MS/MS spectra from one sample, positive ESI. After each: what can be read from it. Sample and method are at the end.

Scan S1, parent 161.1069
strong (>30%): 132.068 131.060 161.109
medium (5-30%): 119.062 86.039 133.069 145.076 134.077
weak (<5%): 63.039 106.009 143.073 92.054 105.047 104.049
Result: Ion C10H13N2+, likely [M+H]+ of C10H12N2; structure open. Observed at 94 s.
Structure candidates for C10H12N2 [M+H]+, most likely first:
2-propyl-1H-benzimidazole, CCCc1nc2ccccc2[nH]1 24%
not listed 76%
Assigned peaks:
119.062 = C7H7N2+ loss of C3H6
131.060 = C8H7N2+ loss of C2H6
145.076 = C9H9N2+ loss of CH4
161.109 = C10H13N2+ precursor

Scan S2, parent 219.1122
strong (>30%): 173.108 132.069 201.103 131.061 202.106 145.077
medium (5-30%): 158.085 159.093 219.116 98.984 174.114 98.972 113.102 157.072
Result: [M+H]+ of C12H14N2O2; best candidate, uncertain: 5-(1H-benzimidazol-2-yl)pentanoic acid, O=C(O)CCCCc1nc2ccccc2[nH]1. Observed at 96 s.
Structure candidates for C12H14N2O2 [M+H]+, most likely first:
5-(1H-benzimidazol-2-yl)pentanoic acid, O=C(O)CCCCc1nc2ccccc2[nH]1 51%
5-pyrazolo[1,5-a]pyridin-2-ylpentanoic acid, O=C(O)CCCCc1cc2ccccn2n1 3%
not listed 46%
Assigned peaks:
131.061 = C8H7N2+ loss of C4H8O2
145.077 = C9H9N2+ loss of C3H6O2
159.093 = C10H11N2+ loss of C2H4O2
173.108 = C11H13N2+ loss of CH2O2
201.103 = C12H13N2O+ loss of H2O

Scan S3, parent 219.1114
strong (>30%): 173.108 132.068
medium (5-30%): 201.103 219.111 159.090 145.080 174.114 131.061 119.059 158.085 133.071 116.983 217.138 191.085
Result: [M+H]+ of C12H14N2O2; best candidate, uncertain: 5-(1H-benzimidazol-2-yl)pentanoic acid, O=C(O)CCCCc1nc2ccccc2[nH]1. Likely class: Benzimidazoles. Observed at 97 s.
Structure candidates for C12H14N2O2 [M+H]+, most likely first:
5-(1H-benzimidazol-2-yl)pentanoic acid, O=C(O)CCCCc1nc2ccccc2[nH]1 53%
5-pyrazolo[1,5-a]pyridin-2-ylpentanoic acid, O=C(O)CCCCc1cc2ccccn2n1 3%
not listed 44%
Assigned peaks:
119.059 = C7H7N2+
131.061 = C8H7N2+ loss of C4H8O2
159.090 = C10H11N2+ loss of C2H4O2
173.108 = C11H13N2+ loss of CH2O2
201.103 = C12H13N2O+ loss of H2O
219.111 = C12H15N2O2+ precursor

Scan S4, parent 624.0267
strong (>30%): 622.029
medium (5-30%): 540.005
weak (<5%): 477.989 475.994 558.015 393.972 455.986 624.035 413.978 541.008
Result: Reads as inorganic or metal-containing ion. A better scan would help confirm this. Observed at 126 s.

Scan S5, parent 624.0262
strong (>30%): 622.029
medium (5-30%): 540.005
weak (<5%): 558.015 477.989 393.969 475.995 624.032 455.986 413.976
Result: Reads as inorganic or metal-containing ion. A better scan would help confirm this. Observed at 128 s.

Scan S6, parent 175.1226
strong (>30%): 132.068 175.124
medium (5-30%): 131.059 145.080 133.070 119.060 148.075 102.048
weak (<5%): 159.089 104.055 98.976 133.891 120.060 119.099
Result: Ion C11H15N2+, likely [M+H]+ of C11H14N2; structure open. A better scan would help confirm this. Observed at 165 s.
Structure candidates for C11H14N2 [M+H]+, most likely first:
2-Butyl-1H-benzimidazole, CCCCc1nc2ccccc2[nH]1 39%
not listed 61%
Assigned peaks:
119.060 = C7H7N2+ loss of C4H8
131.059 = C8H7N2+ loss of C3H8
175.124 = C11H15N2+ precursor

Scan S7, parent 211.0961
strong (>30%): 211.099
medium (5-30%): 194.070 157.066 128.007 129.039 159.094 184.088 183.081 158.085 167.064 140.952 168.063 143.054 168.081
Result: Ion formula C12H11N4+; adduct and structure open. A better scan would help confirm this. Observed at 165 s.

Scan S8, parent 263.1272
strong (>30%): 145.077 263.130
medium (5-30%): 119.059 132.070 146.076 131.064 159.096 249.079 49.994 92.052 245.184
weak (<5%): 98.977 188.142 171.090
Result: Tentative composition C16H15N4+. A better scan would help confirm this. Observed at 168 s.
Structure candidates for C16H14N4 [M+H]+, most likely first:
2-[2-(1H-benzimidazol-2-yl)ethyl]-1H-benzimidazole, c1ccc2[nH]c(CCc3nc4ccccc4[nH]3)nc2c1 27%
not listed 73%
Assigned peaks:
119.059 = C7H7N2+
145.077 = C9H9N2+
171.090 = C11H11N2+ loss of C5H4N2
263.130 = C16H15N4+ precursor

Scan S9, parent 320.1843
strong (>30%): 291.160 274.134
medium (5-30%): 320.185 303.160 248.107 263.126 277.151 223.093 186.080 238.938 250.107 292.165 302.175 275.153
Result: Neutral losses: NH3 to 303.160, H2O to 302.175. Observed at 173 s.

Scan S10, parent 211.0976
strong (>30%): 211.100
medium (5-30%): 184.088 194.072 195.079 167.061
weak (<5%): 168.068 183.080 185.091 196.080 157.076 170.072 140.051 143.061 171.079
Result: [M+H]+ of C12H10N4; a weak lead is 2,3-Phenazinediamine, Nc1cc2nc3ccccc3nc2cc1N or something close to it. Likely class: Diazanaphthalenes. Observed at 176 s.
Structure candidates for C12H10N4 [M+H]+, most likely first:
2,3-Phenazinediamine, Nc1cc2nc3ccccc3nc2cc1N 48%
phenazine-2,8-diamine, Nc1ccc2nc3ccc(N)cc3nc2c1 5%
phenazine-2,7-diamine, Nc1ccc2nc3cc(N)ccc3nc2c1 5%
phenazine-1,3-diamine, Nc1cc(N)c2nc3ccccc3nc2c1 3%
not listed 39%
Assigned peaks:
143.061 = C9H7N2+ loss of C3H4N2
157.076 = C10H9N2+ loss of C2H2N2
167.061 = C11H7N2+ loss of CH4N2
170.072 = C10H8N3+ loss of C2H3N
184.088 = C11H10N3+ loss of HCN
194.072 = C12H8N3+ loss of NH3
211.100 = C12H11N4+ precursor

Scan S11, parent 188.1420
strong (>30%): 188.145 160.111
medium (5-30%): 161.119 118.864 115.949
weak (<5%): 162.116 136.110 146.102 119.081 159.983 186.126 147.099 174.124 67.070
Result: Tentative composition C13H18N+. Observed at 176 s.

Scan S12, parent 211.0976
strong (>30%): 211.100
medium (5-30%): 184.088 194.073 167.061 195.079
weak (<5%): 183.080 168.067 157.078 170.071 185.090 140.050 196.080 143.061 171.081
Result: [M+H]+ of C12H10N4; a weak lead is 2,3-Phenazinediamine, Nc1cc2nc3ccccc3nc2cc1N or something close to it. Observed at 177 s.
Structure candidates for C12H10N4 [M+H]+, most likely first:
2,3-Phenazinediamine, Nc1cc2nc3ccccc3nc2cc1N 48%
phenazine-2,8-diamine, Nc1ccc2nc3ccc(N)cc3nc2c1 5%
phenazine-2,7-diamine, Nc1ccc2nc3cc(N)ccc3nc2c1 5%
phenazine-1,3-diamine, Nc1cc(N)c2nc3ccccc3nc2c1 3%
not listed 39%
Assigned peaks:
140.050 = C10H6N+ loss of C2H5N3
143.061 = C9H7N2+ loss of C3H4N2
157.078 = C10H9N2+ loss of C2H2N2
167.061 = C11H7N2+ loss of CH4N2
170.071 = C10H8N3+ loss of C2H3N
184.088 = C11H10N3+ loss of HCN
194.073 = C12H8N3+ loss of NH3
211.100 = C12H11N4+ precursor

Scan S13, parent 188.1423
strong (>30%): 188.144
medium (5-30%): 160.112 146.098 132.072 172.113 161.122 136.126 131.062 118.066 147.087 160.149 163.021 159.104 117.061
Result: Ion C13H18N+, likely [M+H]+ of C13H17N; structure open. Observed at 177 s.
Structure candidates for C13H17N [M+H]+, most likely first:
1,2,3,4,5,6,7,8-octahydroacridine, c1c2c(nc3c1CCCC3)CCCC2 10%
2,2,4,7-tetramethyl-1H-quinoline, CC1=CC(C)(C)Nc2cc(C)ccc21 4%
not listed 86%
Assigned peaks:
118.066 = C8H8N+ loss of C5H10
146.098 = C10H12N+ loss of C3H6
160.112 = C11H14N+ loss of C2H4
172.113 = C12H14N+ loss of CH4
188.144 = C13H18N+ precursor

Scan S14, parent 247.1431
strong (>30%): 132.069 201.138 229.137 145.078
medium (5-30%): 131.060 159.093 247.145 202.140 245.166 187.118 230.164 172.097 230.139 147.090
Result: Tentative composition C14H19N2O2+. A better scan would help confirm this. Observed at 182 s.
Assigned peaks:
131.060 = C8H7N2+
145.078 = C9H9N2+
147.090 = C9H11N2+
159.093 = C10H11N2+ loss of C4H8O2
201.138 = C13H17N2+ loss of CH2O2
247.145 = C14H19N2O2+ precursor

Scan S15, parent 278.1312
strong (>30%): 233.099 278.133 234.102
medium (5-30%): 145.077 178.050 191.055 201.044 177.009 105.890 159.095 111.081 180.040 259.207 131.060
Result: Formula candidates: C16H21ClNO+ (65% of fragment height); C15H21NO2P+ (65% of fragment height). Observed at 182 s.

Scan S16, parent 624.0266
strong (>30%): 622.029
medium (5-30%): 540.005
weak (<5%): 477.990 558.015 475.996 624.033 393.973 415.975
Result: Reads as inorganic or metal-containing ion. A better scan would help confirm this. Observed at 190 s.

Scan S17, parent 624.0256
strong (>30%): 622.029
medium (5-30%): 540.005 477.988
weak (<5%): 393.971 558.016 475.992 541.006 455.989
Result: Reads as inorganic or metal-containing ion. A better scan would help confirm this. Observed at 191 s.

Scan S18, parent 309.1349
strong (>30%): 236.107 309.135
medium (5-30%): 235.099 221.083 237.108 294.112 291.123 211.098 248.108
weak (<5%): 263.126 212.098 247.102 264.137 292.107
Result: Probably not a sample metabolite as such: nickel adduct ion, NiC16H27O2+. Observed at 191 s.

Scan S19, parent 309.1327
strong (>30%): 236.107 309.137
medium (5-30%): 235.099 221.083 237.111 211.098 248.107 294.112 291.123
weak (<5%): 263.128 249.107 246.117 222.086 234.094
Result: Reads as metal adduct ion. Observed at 192 s.

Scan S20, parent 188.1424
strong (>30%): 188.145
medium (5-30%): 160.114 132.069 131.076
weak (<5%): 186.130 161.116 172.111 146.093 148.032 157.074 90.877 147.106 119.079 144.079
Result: Ion C13H18N+, likely [M+H]+ of C13H17N; structure open. Observed at 193 s.

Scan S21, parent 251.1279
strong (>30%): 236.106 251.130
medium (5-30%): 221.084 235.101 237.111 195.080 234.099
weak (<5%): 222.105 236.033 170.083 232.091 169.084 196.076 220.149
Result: Ion C15H15N4+, likely [M+H]+ of C15H14N4; structure open. Observed at 200 s.
Assigned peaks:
221.084 = C13H9N4+ loss of C2H6
222.105 = C14H12N3+ loss of CH3N
235.101 = C14H11N4+ loss of CH4
251.130 = C15H15N4+ precursor

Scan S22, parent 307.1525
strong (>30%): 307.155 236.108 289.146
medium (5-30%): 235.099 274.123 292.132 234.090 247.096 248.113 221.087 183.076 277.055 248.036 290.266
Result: Tentative composition C15H24NaO5+. The call may need more than this one scan. Some main peaks are unassigned, so the spectrum may be mixed. Observed at 202 s.

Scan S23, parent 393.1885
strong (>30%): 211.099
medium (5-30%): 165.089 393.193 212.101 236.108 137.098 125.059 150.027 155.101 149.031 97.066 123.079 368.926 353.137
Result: Tentative composition C21H29O7+. A better scan would help confirm this. Some main peaks are unassigned, so the spectrum may be mixed. Observed at 207 s.

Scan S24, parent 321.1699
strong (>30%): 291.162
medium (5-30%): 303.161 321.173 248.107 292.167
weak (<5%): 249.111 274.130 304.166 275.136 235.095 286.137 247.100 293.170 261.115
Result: Reads as metal adduct ion. Observed at 208 s.

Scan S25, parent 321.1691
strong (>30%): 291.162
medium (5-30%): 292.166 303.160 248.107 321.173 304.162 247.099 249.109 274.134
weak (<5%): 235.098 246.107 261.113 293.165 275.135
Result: Reads as metal adduct ion. Observed at 210 s.

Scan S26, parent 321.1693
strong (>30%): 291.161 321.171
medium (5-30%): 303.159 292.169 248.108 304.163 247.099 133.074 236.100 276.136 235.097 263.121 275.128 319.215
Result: Reads as metal adduct ion. Observed at 211 s.

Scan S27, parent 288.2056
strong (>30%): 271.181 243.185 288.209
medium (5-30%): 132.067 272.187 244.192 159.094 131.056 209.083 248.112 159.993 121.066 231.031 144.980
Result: Tentative composition C17H26N3O+. Observed at 213 s.
Assigned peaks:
121.066 = C8H9O+
243.185 = C16H23N2+ loss of CH3NO
271.181 = C17H23N2O+ loss of NH3
288.209 = C17H26N3O+ precursor

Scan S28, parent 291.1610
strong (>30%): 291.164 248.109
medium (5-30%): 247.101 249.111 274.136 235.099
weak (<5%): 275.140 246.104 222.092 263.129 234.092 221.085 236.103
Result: Ion C18H19N4+, likely [M+H]+ of C18H18N4; structure open. Observed at 229 s.
Structure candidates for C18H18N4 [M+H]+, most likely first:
spiro[1,3-dihydroimidazo[4,5-b]phenazine-2,1'-cyclohexane], c1ccc2nc3cc4c(cc3nc2c1)NC1(CCCCC1)N4 23%
not listed 77%
Assigned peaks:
235.099 = C14H11N4+ loss of C4H8
246.104 = C16H12N3+ loss of C2H7N
247.101 = C15H11N4+ loss of C3H8
274.136 = C18H16N3+ loss of NH3

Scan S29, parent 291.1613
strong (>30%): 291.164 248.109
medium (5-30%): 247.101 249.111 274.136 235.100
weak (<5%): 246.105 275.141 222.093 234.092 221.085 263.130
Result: Ion C18H19N4+, likely [M+H]+ of C18H18N4; structure open. Observed at 230 s.

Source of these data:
Mass spectrometer: impact
Study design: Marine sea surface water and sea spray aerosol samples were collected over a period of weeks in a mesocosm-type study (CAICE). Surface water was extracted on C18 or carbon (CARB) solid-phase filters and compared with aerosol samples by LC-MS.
Material: sea surface water
Method: injection 20 uL
Extract: carbon solid-phase filter
Data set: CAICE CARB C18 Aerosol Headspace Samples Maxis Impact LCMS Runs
